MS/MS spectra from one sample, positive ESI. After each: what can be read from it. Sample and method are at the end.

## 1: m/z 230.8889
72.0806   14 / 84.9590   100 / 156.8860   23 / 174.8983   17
Reads as inorganic or metal-containing ion. (p = 0.65). Observed at 154 s.

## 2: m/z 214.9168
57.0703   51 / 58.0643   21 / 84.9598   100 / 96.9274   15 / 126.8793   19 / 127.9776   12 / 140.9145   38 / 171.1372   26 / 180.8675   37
Reads as inorganic or metal-containing ion. (p = 0.65). Observed at 129 s.

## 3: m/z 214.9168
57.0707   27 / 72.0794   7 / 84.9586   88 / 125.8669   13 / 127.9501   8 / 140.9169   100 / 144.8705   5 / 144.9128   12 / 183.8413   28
Reads as inorganic or metal-containing ion. (p = 0.80). Observed at 125 s.

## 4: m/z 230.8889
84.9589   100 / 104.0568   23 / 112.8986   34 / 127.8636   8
Reads as inorganic or metal-containing ion. A better scan would help confirm this. (p = 0.78). Observed at 117 s.

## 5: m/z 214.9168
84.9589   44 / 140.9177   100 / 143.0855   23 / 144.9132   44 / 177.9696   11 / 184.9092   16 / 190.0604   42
Reads as inorganic or metal-containing ion. (p = 0.80). Observed at 116 s.

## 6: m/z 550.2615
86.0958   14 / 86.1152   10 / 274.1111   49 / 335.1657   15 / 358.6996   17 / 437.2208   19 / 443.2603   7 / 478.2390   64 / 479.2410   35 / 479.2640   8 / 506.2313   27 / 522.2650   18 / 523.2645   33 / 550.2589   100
Losses from the precursor: CO to 522.2650. Low-mass fragments fit 86.0958 C5H12N+. Observed at 159 s.

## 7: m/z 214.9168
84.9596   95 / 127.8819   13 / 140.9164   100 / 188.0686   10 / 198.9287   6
Reads as inorganic or metal-containing ion. (p = 0.80). Observed at 138 s.

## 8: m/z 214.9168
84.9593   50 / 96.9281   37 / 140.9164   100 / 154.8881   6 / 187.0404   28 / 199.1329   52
Reads as inorganic or metal-containing ion. (p = 0.80). Observed at 155 s.

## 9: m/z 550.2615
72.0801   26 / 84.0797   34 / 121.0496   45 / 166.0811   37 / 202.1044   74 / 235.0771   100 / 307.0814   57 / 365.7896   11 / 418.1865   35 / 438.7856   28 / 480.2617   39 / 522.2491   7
Low-mass fragments fit 84.0797 C5H10N+, 72.0801 C4H10N+. Observed at 145 s.

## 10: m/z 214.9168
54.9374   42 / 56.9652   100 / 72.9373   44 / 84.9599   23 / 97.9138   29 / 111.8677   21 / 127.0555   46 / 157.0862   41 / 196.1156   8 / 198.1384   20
Reads as inorganic or metal-containing ion. (p = 0.65). Observed at 148 s.

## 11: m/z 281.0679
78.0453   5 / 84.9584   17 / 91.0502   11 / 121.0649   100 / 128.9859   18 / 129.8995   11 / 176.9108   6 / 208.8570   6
Low-mass fragments fit 121.0649 C8H9O+. Tentative formulas, best first: C13H14ClN2O3+ (62% of fragment height). Observed at 123 s.

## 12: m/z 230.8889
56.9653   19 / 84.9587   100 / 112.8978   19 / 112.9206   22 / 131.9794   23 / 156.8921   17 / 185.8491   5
Reads as inorganic or metal-containing ion. (p = 0.80). Observed at 135 s.

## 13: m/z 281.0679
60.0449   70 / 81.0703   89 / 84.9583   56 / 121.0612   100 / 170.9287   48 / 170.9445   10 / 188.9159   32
Low-mass fragments fit 81.0703 C6H9+, 60.0449 C2H6NO+. Observed at 124 s.

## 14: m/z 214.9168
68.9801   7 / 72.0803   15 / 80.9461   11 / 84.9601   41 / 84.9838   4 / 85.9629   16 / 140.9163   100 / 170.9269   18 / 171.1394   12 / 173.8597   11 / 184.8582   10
Reads as inorganic or metal-containing ion. (p = 0.80). Observed at 136 s.

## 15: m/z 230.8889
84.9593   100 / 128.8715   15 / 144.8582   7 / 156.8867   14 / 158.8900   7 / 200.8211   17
Reads as inorganic or metal-containing ion. (p = 0.80). Observed at 117 s.

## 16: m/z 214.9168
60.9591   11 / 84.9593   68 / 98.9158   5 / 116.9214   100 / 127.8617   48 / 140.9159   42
Reads as inorganic or metal-containing ion. (p = 0.65). Observed at 117 s.

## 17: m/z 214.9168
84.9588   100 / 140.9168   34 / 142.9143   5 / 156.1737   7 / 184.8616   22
Reads as inorganic or metal-containing ion. (p = 0.80). Observed at 124 s.

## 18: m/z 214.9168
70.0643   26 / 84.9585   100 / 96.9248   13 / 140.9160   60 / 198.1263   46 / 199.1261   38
Reads as inorganic or metal-containing ion. (p = 0.80). Observed at 157 s.

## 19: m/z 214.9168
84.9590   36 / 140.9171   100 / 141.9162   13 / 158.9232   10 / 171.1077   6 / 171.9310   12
Reads as inorganic or metal-containing ion. (p = 0.80). Observed at 159 s.

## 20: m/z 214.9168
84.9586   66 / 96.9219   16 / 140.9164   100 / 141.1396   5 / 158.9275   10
Reads as inorganic or metal-containing ion. (p = 0.80). Observed at 140 s.

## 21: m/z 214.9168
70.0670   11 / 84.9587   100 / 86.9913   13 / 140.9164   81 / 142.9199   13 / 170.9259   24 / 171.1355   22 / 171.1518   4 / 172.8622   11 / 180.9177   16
Reads as inorganic or metal-containing ion. (p = 0.80). Observed at 127 s.

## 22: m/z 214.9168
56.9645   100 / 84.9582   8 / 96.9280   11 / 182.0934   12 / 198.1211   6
Reads as inorganic or metal-containing ion. (p = 0.65). Observed at 157 s.

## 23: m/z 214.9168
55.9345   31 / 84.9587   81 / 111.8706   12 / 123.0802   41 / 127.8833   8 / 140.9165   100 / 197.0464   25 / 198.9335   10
Reads as inorganic or metal-containing ion. (p = 0.80). Observed at 117 s.

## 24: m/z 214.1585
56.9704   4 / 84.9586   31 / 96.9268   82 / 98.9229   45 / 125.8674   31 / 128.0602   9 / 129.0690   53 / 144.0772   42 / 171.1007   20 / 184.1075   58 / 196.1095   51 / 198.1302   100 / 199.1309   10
Ion formula probably C15H20N+. This spectrum alone may not be enough to confirm it. Some main peaks are unassigned, so the spectrum may be mixed. Observed at 153 s.

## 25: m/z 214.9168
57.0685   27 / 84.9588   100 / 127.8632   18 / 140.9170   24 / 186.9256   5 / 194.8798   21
Reads as inorganic or metal-containing ion. (p = 0.65). Observed at 137 s.

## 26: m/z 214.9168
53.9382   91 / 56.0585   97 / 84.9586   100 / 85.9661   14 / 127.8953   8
Reads as inorganic or metal-containing ion. (p = 0.65). Observed at 149 s.

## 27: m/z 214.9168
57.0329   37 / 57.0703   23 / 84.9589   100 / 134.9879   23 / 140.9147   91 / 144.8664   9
Reads as inorganic or metal-containing ion. (p = 0.80). Observed at 139 s.

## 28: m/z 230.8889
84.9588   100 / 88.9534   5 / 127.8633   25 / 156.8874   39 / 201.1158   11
Reads as inorganic or metal-containing ion. A better scan would help confirm this. (p = 0.76). Observed at 152 s.

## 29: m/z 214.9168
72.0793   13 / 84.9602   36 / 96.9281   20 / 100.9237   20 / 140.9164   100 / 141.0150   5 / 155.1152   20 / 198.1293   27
Reads as inorganic or metal-containing ion. (p = 0.80). Observed at 158 s.

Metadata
Organisms in the study include: Tolypocladium inflatum, Tolypocladium geodes, Tolypocladium cylindrosporum, Tolypocladium tundrense
Mass spectrometer: 6545 Q-TOF LC/MS
Preparation in this study: Fungal extracts were prefractionated and further separated by HPLC; fractions analysed on an Agilent 6545 Q-TOF LC/MS.
Project: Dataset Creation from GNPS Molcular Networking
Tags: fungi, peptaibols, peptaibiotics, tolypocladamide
